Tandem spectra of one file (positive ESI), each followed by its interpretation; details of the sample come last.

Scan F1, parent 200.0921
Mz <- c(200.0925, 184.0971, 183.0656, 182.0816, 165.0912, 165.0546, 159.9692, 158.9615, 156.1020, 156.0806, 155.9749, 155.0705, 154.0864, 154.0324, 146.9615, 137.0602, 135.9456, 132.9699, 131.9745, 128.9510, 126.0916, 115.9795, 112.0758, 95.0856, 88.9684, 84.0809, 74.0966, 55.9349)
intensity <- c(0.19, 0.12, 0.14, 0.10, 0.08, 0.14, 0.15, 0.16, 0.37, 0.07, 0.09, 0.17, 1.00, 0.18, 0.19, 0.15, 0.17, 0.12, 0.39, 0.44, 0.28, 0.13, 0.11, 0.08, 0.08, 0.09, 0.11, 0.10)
annotation <- c("precursor", NA, "C9H11O4+ loss of NH3", "C9H12NO3+ loss of H2O", NA, "C9H9O3+ loss of H2O + NH3", NA, NA, "C8H14NO2+ loss of CO2", NA, NA, "C8H11O3+ loss of CH3NO", "C8H12NO2+ loss of CH2O2", NA, NA, "C8H9O2+ loss of CH5NO2", NA, NA, NA, NA, "C7H12NO+ loss of C2H2O3", NA, "C6H10NO+ loss of C3H4O3", "C7H11+", NA, "C5H10N+", NA, NA)
Assignment: Tentative composition C9H14NO4+. Retention time: 59 s.

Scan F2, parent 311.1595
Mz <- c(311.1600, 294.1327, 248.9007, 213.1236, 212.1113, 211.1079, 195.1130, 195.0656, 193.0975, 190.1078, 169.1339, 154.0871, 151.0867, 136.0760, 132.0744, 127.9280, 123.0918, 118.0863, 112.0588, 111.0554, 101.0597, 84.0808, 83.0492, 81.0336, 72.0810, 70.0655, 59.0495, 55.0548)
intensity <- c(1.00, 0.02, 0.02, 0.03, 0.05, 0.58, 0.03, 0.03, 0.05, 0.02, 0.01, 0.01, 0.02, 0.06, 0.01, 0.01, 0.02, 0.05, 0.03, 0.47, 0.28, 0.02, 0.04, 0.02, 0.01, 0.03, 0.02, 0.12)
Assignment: Candidate ion formulas, none certain: C15H23N2O5+, score 0.69. If right, neutral C15H22N2O5, [M+H]+. Under C15H23N2O5+: peaks explained: 213.1236 C10H17N2O3+, 211.1079 C10H15N2O3+, 195.1130 C10H15N2O2+, 195.0656 C10H11O4+, 193.0975 C10H13N2O2+, 136.0760 C8H10NO+, 123.0918 C7H11N2+, 118.0863 C5H12NO2+, 111.0554 C5H7N2O+, 101.0597 C5H9O2+, 83.0492 C5H7O+, 70.0655 C4H8N+, 55.0548 C4H7+. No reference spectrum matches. Retention time: 59 s.

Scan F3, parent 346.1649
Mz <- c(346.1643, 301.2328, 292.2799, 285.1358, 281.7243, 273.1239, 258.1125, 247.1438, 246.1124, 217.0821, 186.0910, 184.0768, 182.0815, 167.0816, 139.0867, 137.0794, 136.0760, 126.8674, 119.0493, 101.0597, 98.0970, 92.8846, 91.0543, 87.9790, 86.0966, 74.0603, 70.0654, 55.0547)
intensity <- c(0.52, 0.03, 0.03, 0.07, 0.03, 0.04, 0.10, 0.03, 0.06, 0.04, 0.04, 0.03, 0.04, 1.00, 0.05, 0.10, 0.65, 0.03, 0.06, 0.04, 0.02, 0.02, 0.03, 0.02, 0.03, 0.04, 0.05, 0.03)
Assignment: Tentative composition C19H24NO5+. A better scan would help confirm this. Retention time: 60 s.

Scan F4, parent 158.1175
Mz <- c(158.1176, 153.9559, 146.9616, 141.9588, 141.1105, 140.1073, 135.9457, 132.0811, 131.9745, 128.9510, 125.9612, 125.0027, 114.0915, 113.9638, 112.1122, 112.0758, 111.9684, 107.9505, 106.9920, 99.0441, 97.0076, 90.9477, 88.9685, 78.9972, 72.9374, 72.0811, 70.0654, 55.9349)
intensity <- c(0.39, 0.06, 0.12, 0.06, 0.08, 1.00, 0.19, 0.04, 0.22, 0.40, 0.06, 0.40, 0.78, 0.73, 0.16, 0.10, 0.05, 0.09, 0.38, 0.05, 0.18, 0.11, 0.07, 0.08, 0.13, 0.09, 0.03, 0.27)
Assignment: The ion is C8H16NO2+. Some main peaks are unassigned, so the spectrum may be mixed. Retention time: 60 s.

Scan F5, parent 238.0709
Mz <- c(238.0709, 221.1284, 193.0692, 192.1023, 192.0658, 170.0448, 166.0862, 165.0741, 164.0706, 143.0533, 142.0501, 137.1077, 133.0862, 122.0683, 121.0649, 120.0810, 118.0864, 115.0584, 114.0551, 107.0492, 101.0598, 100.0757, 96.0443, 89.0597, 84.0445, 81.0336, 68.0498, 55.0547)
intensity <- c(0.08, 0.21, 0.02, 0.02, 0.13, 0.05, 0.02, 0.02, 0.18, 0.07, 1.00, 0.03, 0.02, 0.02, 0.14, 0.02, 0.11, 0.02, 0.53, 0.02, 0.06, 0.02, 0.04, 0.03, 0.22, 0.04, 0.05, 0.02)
annotation <- c("precursor", NA, NA, NA, "C10H10NO3+ loss of CH2O2", "C7H8NO4+ loss of C4H4O", NA, NA, "C9H10NO2+ loss of C2H2O3", NA, "C6H8NO3+ loss of C5H4O2", NA, NA, NA, "C8H9O+", NA, NA, NA, "C5H8NO2+", NA, "C5H9O2+", NA, NA, NA, "C4H6NO+", NA, "C4H6N+", NA)
Assignment: Tentatively O=C(CN1C(=O)CCC1C(=O)O)c1ccco1 (C11H11NO5, [M+H]+). Retention time: 61 s.
Candidates for C11H11NO5 [M+H]+, with the chance of each: 0.68 O=C(CN1C(=O)CCC1C(=O)O)c1ccco1; 0.32 none of these

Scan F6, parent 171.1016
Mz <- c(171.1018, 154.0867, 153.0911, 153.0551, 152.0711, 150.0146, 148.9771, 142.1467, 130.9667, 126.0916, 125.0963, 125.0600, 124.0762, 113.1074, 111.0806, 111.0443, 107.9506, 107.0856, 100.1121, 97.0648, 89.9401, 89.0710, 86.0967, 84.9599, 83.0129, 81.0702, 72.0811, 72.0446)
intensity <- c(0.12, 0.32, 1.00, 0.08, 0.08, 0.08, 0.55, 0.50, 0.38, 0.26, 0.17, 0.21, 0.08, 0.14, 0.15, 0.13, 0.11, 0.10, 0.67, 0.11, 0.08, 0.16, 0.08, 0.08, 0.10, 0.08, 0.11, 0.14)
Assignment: Tentative composition C9H15O3+. Some main peaks are unassigned, so the spectrum may be mixed. Retention time: 61 s.

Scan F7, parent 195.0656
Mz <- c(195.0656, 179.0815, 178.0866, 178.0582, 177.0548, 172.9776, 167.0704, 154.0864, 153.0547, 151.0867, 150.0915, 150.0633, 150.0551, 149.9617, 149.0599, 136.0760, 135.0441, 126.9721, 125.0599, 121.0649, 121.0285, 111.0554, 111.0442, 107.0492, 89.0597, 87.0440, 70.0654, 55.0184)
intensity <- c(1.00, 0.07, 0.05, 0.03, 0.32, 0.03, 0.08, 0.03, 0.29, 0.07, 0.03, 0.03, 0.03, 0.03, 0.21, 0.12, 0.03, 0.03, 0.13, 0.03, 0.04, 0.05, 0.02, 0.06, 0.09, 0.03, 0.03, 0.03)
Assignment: Losses from the precursor: H2O to 177.0548, CO to 167.0704, C2H2O to 153.0547, CH2O2 to 149.0599. Small ions: 153.0547 C8H9O3+, 125.0599 C7H9O2+, 121.0649 C8H9O+, 111.0442 C6H7O2+, 107.0492 C7H7O+, 89.0597 C4H9O2+, 87.0440 C4H7O2+, 55.0184 C3H3O+. No formula scored well. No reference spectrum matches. Retention time: 62 s.

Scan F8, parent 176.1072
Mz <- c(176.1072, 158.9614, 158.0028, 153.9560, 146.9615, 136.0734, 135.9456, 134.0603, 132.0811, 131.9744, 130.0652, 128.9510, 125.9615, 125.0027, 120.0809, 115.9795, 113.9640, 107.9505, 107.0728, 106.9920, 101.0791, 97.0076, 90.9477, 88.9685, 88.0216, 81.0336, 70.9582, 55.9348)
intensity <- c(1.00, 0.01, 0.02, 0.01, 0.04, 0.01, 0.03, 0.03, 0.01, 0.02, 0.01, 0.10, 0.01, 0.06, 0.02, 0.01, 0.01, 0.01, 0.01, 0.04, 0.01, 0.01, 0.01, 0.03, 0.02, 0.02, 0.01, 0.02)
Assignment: Losses from the precursor: C3H6 to 134.0603. Small ions: 132.0811 C9H10N+, 130.0652 C9H8N+, 120.0809 C8H10N+, 81.0336 C5H5O+. No formula scored well. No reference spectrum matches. Retention time: 63 s.
